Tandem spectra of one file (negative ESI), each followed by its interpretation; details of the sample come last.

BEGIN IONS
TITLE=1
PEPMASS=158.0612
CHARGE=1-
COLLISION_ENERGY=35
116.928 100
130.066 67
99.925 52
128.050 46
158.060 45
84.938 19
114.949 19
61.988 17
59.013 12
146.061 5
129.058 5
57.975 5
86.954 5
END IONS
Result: Ion formula C10H8NO-; adduct and structure open. Some main peaks are unassigned, so the spectrum may be mixed. tR 1.7 min.

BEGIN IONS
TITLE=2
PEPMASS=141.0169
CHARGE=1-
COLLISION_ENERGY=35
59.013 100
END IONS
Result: Ion formula C4H6NaO4-; adduct and structure open. This ion alone may not settle the call. Estimated probability 0.93. tR 1.7 min.
Fragment ions: 59.013 C2H3O2- (loss of C2H3NaO2)

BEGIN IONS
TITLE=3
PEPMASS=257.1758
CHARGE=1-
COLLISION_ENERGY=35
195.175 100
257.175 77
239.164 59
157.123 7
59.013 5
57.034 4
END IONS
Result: Likely the lipid FA 14:1;O2 (C14H26O4, [M-H]-). Estimated probability 0.75. tR 1.7 min.
Fragment ions: 257.175 precursor; 239.164 C14H23O3- (loss of H2O); 195.175 C13H23O- (loss of CH2O3); 157.123 C9H17O2-; 59.013 C2H3O2-; 57.034 C3H5O-

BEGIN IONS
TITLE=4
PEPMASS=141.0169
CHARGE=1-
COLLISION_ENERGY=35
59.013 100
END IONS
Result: Ion formula C4H6NaO4-; adduct and structure open. This ion alone may not settle the call. Estimated probability 0.91. tR 1.6 min.
Fragment ions: 59.013 C2H3O2- (loss of C2H3NaO2)

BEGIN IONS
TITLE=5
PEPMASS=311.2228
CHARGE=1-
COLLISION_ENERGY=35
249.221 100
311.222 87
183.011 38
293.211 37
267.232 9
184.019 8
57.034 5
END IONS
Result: Tentatively the lipid FA 18:2;O2 (C18H32O4, [M-H]-). Estimated probability 0.68. tR 1.5 min.
Fragment ions: 311.222 precursor; 293.211 C18H29O3- (loss of H2O); 267.232 C17H31O2- (loss of CO2); 249.221 C17H29O- (loss of CH2O3); 57.034 C3H5O-

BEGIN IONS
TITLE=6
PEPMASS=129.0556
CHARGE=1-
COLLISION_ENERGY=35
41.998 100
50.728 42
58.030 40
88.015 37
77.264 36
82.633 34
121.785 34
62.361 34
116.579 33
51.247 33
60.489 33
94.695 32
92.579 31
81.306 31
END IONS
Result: Best ion formula, uncertain: C6H9O3-. May be an in-source fragment. Some main peaks are unassigned, so the spectrum may be mixed. tR 1.9 min.

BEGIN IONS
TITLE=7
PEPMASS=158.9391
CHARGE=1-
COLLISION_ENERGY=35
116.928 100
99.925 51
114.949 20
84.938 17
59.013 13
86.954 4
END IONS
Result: Reads as inorganic or metal-containing ion. Estimated probability 0.80. tR 1.9 min.

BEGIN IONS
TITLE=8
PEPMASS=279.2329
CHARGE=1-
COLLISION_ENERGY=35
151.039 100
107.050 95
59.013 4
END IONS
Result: Ion formula C18H31O2-; adduct and structure open. Some main peaks are unassigned, so the spectrum may be mixed. The spectrum may be mixed. tR 1.8 min.

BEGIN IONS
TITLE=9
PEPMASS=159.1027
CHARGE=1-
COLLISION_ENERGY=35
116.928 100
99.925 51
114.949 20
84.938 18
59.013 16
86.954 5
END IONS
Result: Ion formula C8H15O3-; adduct and structure open. Some main peaks are unassigned, so the spectrum may be mixed. The spectrum may be mixed. tR 1.9 min.

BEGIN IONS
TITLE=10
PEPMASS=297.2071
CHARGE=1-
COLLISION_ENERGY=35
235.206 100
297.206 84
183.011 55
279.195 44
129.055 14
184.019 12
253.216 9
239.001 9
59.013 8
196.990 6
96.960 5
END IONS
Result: Tentatively the lipid FA 17:2;O2 (C17H30O4, [M-H]-). Estimated probability 0.61. tR 1.6 min.
Fragment ions: 297.206 precursor; 279.195 C17H27O3- (loss of H2O); 253.216 C16H29O2- (loss of CO2); 235.206 C16H27O- (loss of CH2O3); 129.055 C6H9O3-; 59.013 C2H3O2-

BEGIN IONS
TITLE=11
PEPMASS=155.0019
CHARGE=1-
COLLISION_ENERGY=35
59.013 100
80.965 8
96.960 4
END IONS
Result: Ion formula C3H7O5S-; adduct and structure open. This scan alone may not settle the call. Estimated probability 0.92. tR 1.8 min.
Fragment ions: 96.960 HO4S- (loss of C3H6O); 80.965 HO3S- (loss of C3H6O2); 59.013 C2H3O2- (loss of CH4O3S)

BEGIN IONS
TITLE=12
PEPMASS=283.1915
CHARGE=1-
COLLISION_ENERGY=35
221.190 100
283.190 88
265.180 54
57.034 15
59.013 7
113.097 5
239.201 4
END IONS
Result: Ion C16H27O4-, likely [M-H]- of C16H28O4; structure open. Estimated probability 0.88. tR 1.6 min.
Fragment ions: 283.190 precursor; 265.180 C16H25O3- (loss of H2O); 239.201 C15H27O2- (loss of CO2); 221.190 C15H25O- (loss of CH2O3); 113.097 C7H13O-; 59.013 C2H3O2-; 57.034 C3H5O-

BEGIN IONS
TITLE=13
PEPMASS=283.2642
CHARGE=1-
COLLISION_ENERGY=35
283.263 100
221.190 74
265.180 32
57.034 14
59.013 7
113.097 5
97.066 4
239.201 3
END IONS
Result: Ion C18H35O2-, likely [M-H]- of C18H36O2; structure open. Estimated probability 0.74. The spectrum may be mixed. tR 1.5 min.
Fragment ions: 283.263 precursor; 239.201 C15H27O2- (loss of C3H8); 221.190 C15H25O- (loss of C3H10O); 113.097 C7H13O-; 97.066 C6H9O-; 59.013 C2H3O2-; 57.034 C3H5O-

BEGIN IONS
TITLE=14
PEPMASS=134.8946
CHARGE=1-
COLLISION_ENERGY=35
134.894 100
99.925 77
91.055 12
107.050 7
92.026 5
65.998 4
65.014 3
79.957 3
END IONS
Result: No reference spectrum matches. No formula scored well. tR 1.7 min.

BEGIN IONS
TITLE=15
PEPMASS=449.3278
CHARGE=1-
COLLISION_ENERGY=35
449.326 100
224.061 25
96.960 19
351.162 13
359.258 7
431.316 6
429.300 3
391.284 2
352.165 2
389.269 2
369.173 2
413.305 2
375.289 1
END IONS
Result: Best ion formula, uncertain: C27H45O5-. tR 1.6 min.

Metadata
Source: Homo sapiens
Mass spectrometer: Thermo Orbitrap Fusion Lumos Tribrid
This injection: treatment: CD19 CAR T cell therapy; clinical group: leukemia, long-term responder to CD19 CAR T therapy; material: bone marrow serum; method: HILIC negative; time: day 28 after CAR T infusion; outcome: Long-term responders
Project: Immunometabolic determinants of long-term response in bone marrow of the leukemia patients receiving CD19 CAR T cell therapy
